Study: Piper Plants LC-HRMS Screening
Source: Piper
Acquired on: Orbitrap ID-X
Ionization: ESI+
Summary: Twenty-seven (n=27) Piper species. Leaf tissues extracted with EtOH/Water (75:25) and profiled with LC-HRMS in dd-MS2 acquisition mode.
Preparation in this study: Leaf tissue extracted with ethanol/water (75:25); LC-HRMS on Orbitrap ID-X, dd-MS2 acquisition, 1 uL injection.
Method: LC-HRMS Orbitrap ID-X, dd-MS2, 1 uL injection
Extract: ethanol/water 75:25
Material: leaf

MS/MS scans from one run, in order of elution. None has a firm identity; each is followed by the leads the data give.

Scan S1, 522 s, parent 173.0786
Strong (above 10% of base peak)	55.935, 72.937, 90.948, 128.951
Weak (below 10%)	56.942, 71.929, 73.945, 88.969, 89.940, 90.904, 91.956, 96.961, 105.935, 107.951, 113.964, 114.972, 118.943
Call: Reads as inorganic or metal-containing ion. Estimated probability 0.80.

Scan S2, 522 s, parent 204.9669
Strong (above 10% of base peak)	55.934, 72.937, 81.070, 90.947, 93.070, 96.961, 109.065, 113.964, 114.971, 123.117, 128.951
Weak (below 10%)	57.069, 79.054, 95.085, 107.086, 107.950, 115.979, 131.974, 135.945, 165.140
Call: Reads as inorganic or metal-containing ion. Estimated probability 0.80.

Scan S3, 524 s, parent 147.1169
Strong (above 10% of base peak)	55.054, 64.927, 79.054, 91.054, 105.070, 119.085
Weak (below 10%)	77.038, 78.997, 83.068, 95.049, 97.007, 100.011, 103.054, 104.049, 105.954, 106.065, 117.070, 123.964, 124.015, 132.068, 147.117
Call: The ion is C11H15+. Estimated probability 0.98.
Assigned peaks: 147.117: C11H15+ (precursor) | 119.085: C9H11+ (C2H4 lost) | 105.070: C8H9+ (C3H6 lost) | 91.054: C7H7+ (C4H8 lost) | 79.054: C6H7+ (C5H8 lost) | 55.054: C4H7+ (C7H8 lost)

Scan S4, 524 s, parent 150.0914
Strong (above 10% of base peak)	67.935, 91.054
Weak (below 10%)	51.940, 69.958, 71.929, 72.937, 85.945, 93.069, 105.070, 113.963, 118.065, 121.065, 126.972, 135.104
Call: The ion is C9H12NO+. Much of the strong signal is not assigned to this ion.

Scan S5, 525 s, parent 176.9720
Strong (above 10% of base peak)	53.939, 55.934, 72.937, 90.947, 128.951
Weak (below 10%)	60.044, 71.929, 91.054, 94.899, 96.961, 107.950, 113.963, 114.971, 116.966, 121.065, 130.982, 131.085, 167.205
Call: Reads as inorganic or metal-containing ion. Estimated probability 0.80.

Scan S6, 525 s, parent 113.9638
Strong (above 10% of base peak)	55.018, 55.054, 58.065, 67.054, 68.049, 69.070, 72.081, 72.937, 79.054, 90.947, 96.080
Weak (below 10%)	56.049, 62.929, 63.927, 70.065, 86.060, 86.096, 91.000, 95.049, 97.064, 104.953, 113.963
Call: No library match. No confident formula.

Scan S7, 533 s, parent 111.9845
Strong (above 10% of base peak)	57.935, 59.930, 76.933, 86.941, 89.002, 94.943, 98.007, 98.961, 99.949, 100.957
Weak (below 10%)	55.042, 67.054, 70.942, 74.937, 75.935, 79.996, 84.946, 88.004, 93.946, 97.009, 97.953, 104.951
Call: Reads as inorganic or metal-containing ion. Estimated probability 0.80.

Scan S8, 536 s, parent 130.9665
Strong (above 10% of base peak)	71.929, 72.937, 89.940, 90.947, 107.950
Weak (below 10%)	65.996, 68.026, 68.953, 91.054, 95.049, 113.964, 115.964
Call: Reads as inorganic or metal-containing ion. Estimated probability 0.80.

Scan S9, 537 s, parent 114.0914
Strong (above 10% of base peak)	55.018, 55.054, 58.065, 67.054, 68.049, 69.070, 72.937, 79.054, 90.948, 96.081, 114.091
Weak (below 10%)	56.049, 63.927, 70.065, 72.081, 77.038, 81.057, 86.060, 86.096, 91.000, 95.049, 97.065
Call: C6H12NO+; most likely C6H11NO as [M+H]+. No structure assigned. Estimated probability 0.79.
Assigned peaks: 114.091: C6H12NO+ (precursor) | 97.065: C6H9O+ (NH3 lost) | 96.081: C6H10N+ (H2O lost) | 86.096: C5H12N+ (CO lost) | 86.060: C4H8NO+ (C2H4 lost) | 79.054: C6H7+ (H2O + NH3 lost) | 72.081: C4H10N+ (C2H2O lost) | 70.065: C4H8N+ (C2H4O lost) | 69.070: C5H9+ (CH3NO lost) | 68.049: C4H6N+ (C2H6O lost) | 67.054: C5H7+ (CH5NO lost) | 58.065: C3H8N+ (C3H4O lost) | 56.049: C3H6N+ (C3H6O lost) | 55.054: C4H7+ (C2H5NO lost) | 55.018: C3H3O+ (C3H9N lost)
Candidates, with the chance of each: Caprolactam, OC1=NCCCCC1 as [M+H]+ 0.12 | Aminocaproic acid, NCCCCCC(=O)O as [M+H-H2O]+ 0.04 | Leucine, CC(C)CC(N)C(=O)O as [M+H-H2O]+ 0.04 | 3-iminohexan-2-one, CCCC(=N)C(C)=O as [M+H]+ 0.03 | none of these 0.77

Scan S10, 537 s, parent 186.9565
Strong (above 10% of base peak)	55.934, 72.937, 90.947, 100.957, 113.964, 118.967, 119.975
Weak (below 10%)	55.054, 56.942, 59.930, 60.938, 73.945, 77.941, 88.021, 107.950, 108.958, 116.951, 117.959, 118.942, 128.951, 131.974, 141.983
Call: Reads as inorganic or metal-containing ion. Estimated probability 0.80.

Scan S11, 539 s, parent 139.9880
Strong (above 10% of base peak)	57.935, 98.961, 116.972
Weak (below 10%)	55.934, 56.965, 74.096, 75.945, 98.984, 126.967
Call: Reads as inorganic or metal-containing ion. Estimated probability 0.80.

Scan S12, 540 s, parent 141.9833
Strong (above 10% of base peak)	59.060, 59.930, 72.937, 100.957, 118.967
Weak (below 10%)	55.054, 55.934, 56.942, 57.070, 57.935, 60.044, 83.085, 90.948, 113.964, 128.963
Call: Reads as inorganic or metal-containing ion. Estimated probability 0.80.

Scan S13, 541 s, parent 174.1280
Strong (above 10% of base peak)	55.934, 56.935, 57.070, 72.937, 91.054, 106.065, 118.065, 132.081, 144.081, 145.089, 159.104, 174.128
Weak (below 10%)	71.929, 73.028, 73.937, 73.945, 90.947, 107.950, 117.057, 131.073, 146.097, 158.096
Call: C12H16N+; most likely C12H15N as [M+H]+. No structure assigned. Estimated probability 0.80.
Assigned peaks: 174.128: C12H16N+ (precursor) | 159.104: C11H13N+• | 158.096: C11H12N+ (CH4 lost) | 146.097: C10H12N+ (C2H4 lost) | 145.089: C10H11N+• | 144.081: C10H10N+ (C2H6 lost) | 132.081: C9H10N+ (C3H6 lost) | 118.065: C8H8N+ (C4H8 lost) | 106.065: C7H8N+ (C5H8 lost) | 91.054: C7H7+ (C5H9N lost) | 57.070: C4H9+
Candidates for C12H15N [M+H]+, with the chance of each: 2,2,4-Trimethyl-1,2-dihydroquinoline, CC1=CC(C)(C)Nc2ccccc21 0.45 | 2,2,3-trimethyl-1H-quinoline, CC1=Cc2ccccc2NC1(C)C 0.06 | none of these 0.49

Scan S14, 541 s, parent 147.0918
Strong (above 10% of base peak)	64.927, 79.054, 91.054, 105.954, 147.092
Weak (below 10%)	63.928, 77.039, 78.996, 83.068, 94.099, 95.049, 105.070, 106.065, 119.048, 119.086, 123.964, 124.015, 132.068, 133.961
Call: Tentative composition C9H11N2+. The call may need more than this one scan. Much of the strong signal is not assigned to this ion.

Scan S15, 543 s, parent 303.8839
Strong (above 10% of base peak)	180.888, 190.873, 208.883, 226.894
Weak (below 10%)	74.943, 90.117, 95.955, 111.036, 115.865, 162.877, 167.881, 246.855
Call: Reads as inorganic or metal-containing ion. Estimated probability 0.80.
